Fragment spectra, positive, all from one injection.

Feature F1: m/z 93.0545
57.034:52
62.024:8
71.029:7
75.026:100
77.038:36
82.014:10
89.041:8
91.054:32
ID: Composition C3H9O3+; not identified further. Some main peaks are unassigned, so the spectrum may be mixed. Elutes at 85 s.

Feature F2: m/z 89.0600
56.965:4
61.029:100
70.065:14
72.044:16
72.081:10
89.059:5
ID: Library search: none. No formula scored well. Mass differences fit C2H4 to 61.029. By mass alone: 61.029 C2H5O2+. Elutes at 81 s.

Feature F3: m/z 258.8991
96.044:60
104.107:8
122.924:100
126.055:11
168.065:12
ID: Likely inorganic or metal-containing ion. Elutes at 73 s.

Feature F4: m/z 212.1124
61.040:16
69.033:31 C4H5O+
71.012:11 C3H3O2+
72.044:12 C3H6NO+
81.033:100 C5H5O+
85.028:21 C4H5O2+
96.044:44 C5H6NO+
97.028:40 C5H5O2+
99.044:9 C5H7O2+
105.033:8 C7H5O+
106.065:9
109.028:51 C6H5O2+
111.043:9 C6H7O2+
134.060:41
149.059:19
152.070:27
162.055:49
163.039:11
167.069:20
168.064:14
194.081:92
195.085:10
ID: Tentative composition C7H18NO6+. A better scan would help confirm this. Elutes at 81 s.

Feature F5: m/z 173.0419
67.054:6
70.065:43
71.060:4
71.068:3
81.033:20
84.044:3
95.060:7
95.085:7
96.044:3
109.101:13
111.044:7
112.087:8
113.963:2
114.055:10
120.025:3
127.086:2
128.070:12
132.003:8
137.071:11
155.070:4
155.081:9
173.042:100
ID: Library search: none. No formula scored well. By mass alone: 96.044 C5H6NO+. Elutes at 77 s.

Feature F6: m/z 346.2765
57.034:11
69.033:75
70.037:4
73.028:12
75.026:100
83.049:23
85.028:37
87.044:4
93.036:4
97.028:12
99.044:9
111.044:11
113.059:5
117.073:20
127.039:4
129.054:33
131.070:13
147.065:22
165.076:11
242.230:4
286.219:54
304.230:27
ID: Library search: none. No formula scored well. Mass differences fit C3H6 to 304.230. By mass alone: 131.070 C6H11O3+, 129.054 C6H9O3+, 111.044 C6H7O2+, 99.044 C5H7O2+, 97.028 C5H5O2+, 85.028 C4H5O2+, 83.049 C5H7O+, 73.028 C3H5O2+, 69.033 C4H5O+, 57.034 C3H5O+. Elutes at 82 s.

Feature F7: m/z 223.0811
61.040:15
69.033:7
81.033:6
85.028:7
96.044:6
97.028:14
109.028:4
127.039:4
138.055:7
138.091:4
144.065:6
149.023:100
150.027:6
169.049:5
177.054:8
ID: Ion C8H15O7+, likely [M+H]+ of C8H14O7; structure open. Elutes at 79 s.

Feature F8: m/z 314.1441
57.034:6 C3H5O+
69.034:29 C4H5O+
71.049:36 C4H7O+
73.028:8 C3H5O2+
74.024:6 C2H4NO2+
83.049:7 C5H7O+
85.028:54 C4H5O2+
88.039:9 C3H6NO2+
91.054:100 C7H7+
92.057:11
97.028:56 C5H5O2+
99.044:7 C5H7O2+
111.044:9 C6H7O2+
115.039:8 C5H7O3+
127.039:5 C6H7O3+
129.055:23 C6H9O3+
134.045:17 C4H8NO4+
136.062:91
147.065:6 C6H11O4+
149.023:46 C8H5O3+
149.060:7 C9H9O2+
150.027:6
ID: Tentative composition C11H24NO9+. This ion alone may not settle the call. Elutes at 82 s.

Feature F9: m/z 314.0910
57.034:4 C3H5O+
69.034:21 C4H5O+
71.049:22 C4H7O+
73.028:5 C3H5O2+
74.024:8 C2H4NO2+
81.033:6 C5H5O+
83.049:5 C5H7O+
85.028:30 C4H5O2+
88.039:13 C3H6NO2+
91.054:84 C7H7+
92.057:10
97.028:59 C5H5O2+
99.044:5 C5H7O2+
115.039:6 C5H7O3+
116.034:8 C4H6NO3+
118.086:6 C5H12NO2+
129.055:15 C6H9O3+
134.045:26 C4H8NO4+
136.062:100 C5H6N5+
149.023:39 C8H5O3+
149.060:4
150.027:5
ID: Tentatively 5'-Deoxy-5'-(methylsulfinyl)adenosine, C[S+]([O-])CC1OC(n2cnc3c(N)ncnc32)C(O)C1O (C11H15N5O4S, [M+H]+). Elutes at 80 s.
Candidates for C11H15N5O4S [M+H]+, with the chance of each: 5'-Deoxy-5'-(methylsulfinyl)adenosine, C[S+]([O-])CC1OC(n2cnc3c(N)ncnc32)C(O)C1O, p=0.57; something else, p=0.43

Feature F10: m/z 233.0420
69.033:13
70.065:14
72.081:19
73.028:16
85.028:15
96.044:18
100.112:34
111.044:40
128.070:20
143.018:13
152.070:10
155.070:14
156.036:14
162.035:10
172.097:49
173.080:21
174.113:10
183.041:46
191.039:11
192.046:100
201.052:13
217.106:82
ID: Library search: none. No formula scored well. By mass alone: 111.044 C6H7O2+, 96.044 C5H6NO+, 85.028 C4H5O2+, 73.028 C3H5O2+, 72.081 C4H10N+, 70.065 C4H8N+, 69.033 C4H5O+. Elutes at 76 s.

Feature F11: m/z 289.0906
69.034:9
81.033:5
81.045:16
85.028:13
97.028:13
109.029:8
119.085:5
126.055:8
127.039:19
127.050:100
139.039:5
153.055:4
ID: Tentative composition C12H17O8+. A better scan would help confirm this. Some main peaks are unassigned, so the spectrum may be mixed. Elutes at 80 s.

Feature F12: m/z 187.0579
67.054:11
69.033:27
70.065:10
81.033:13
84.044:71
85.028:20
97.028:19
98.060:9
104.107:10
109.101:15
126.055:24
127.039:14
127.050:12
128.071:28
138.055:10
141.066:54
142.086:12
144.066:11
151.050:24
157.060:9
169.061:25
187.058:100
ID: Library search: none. No formula scored well. By mass alone: 157.060 C6H9N2O3+, 141.066 C6H9N2O2+, 127.050 C5H7N2O2+, 127.039 C6H7O3+, 84.044 C4H6NO+, 81.033 C5H5O+. Elutes at 84 s.

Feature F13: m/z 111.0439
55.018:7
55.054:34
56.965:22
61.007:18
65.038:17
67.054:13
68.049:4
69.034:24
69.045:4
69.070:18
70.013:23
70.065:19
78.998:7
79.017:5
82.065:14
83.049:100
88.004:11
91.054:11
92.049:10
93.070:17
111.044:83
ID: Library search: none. No formula scored well. Mass differences fit CO to 83.049, C2H2O to 69.034, CO2 to 67.054, CH2O2 to 65.038. By mass alone: 83.049 C5H7O+, 79.017 C5H3O+, 69.034 C4H5O+, 67.054 C5H7+, 65.038 C5H5+, 55.054 C4H7+, 55.018 C3H3O+. Elutes at 81 s.

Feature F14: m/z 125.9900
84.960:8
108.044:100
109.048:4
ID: Likely inorganic or metal-containing ion. A better scan would help confirm this. Elutes at 71 s.

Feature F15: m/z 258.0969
96.044:29 C5H6NO+
97.028:3 C5H5O2+
104.107:21
108.044:3 C6H6NO+
122.924:10
126.055:6 C6H8NO2+
168.065:5 C8H10NO3+ loss of C3H6O3
198.048:3
217.068:7
240.095:1
258.097:100 precursor
ID: Tentative composition C11H16NO6+. Elutes at 74 s.

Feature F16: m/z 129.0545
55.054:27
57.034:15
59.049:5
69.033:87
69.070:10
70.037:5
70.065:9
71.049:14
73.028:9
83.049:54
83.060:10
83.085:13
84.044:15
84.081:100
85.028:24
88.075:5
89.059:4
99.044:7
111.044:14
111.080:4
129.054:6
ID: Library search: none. No formula scored well. Mass differences fit H2O to 111.044, CH2O2 to 83.049, C2H4O2 to 69.033, C2H2O3 to 55.054. By mass alone: 111.044 C6H7O2+, 99.044 C5H7O2+, 85.028 C4H5O2+, 84.044 C4H6NO+, 83.060 C4H7N2+, 83.049 C5H7O+, 73.028 C3H5O2+, 71.049 C4H7O+, 69.070 C5H9+, 69.033 C4H5O+, 59.049 C3H7O+, 57.034 C3H5O+, 55.054 C4H7+. Elutes at 87 s.

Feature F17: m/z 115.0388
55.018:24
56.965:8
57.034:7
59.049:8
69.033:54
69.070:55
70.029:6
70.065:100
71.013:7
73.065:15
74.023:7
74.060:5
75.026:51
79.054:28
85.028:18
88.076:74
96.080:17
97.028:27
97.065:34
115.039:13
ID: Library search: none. No formula scored well. Mass differences fit H2O to 97.028, CH2O to 85.028, CH2O2 to 69.033, C2H4O2 to 55.018. By mass alone: 97.028 C5H5O2+, 85.028 C4H5O2+, 74.023 C2H4NO2+, 71.013 C3H3O2+, 70.029 C3H4NO+, 69.033 C4H5O+, 59.049 C3H7O+, 57.034 C3H5O+, 55.018 C3H3O+. Elutes at 83 s.

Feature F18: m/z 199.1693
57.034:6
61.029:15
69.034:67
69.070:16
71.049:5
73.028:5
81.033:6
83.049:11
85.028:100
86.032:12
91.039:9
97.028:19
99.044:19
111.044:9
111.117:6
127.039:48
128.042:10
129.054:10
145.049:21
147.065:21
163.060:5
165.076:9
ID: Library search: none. No formula scored well. By mass alone: 111.117 C8H15+, 99.044 C5H7O2+, 85.028 C4H5O2+, 83.049 C5H7O+, 73.028 C3H5O2+, 69.070 C5H9+, 69.034 C4H5O+, 61.029 C2H5O2+, 57.034 C3H5O+. Elutes at 85 s.

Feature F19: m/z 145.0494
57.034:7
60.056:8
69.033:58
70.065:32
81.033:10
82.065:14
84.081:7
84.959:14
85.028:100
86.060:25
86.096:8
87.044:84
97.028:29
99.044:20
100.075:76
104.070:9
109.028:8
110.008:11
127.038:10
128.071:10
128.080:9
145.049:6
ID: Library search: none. No formula scored well. Mass differences fit CH2O2 to 99.044, C2H4O2 to 85.028. By mass alone: 127.038 C6H7O3+, 99.044 C5H7O2+, 97.028 C5H5O2+, 87.044 C4H7O2+, 85.028 C4H5O2+, 82.065 C5H8N+, 81.033 C5H5O+, 69.033 C4H5O+, 57.034 C3H5O+. Elutes at 77 s.

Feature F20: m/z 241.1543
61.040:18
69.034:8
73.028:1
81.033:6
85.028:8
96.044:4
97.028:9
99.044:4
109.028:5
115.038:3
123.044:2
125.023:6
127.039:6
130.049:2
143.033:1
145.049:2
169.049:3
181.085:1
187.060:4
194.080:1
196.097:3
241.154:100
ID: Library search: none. Tentative formulas, best first: C12H21N2O3+, score 0.58. The first would be C12H20N2O3 as [M+H]+. Under C12H21N2O3+: fragments: 196.097 C10H14NO3+, 181.085 C10H13O3+, 130.049 C5H8NO3+, 127.039 C6H7O3+, 125.023 C6H5O3+, 123.044 C7H7O2+, 115.038 C5H7O3+, 109.028 C6H5O2+, 99.044 C5H7O2+, 97.028 C5H5O2+, 96.044 C5H6NO+, 85.028 C4H5O2+, 81.033 C5H5O+, 73.028 C3H5O2+, 69.034 C4H5O+. Mass differences fit C2H7N to 196.097. Elutes at 86 s.

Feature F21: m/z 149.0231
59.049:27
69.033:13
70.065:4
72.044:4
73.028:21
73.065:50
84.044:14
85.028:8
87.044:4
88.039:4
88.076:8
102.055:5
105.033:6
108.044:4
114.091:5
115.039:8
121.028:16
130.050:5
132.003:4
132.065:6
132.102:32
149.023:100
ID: Tentative composition C8H5O3+. Elutes at 81 s.

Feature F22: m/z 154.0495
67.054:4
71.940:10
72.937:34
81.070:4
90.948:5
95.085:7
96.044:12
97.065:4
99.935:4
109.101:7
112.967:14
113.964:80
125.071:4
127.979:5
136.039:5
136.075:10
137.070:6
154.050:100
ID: Ion C7H8NO3+, likely [M+H]+ of C7H7NO3; structure open. Elutes at 74 s.

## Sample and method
Organisms in the study include: Bacteria, Fungi
Acquired on: Q Exactive Plus
Study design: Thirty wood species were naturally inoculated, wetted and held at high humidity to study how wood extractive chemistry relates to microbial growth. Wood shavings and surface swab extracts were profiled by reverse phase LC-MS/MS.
Run details: method: reverse phase LC-MS/MS, Q Exactive Plus; material: wood shavings extract; extract: 50% methanol soak
Study: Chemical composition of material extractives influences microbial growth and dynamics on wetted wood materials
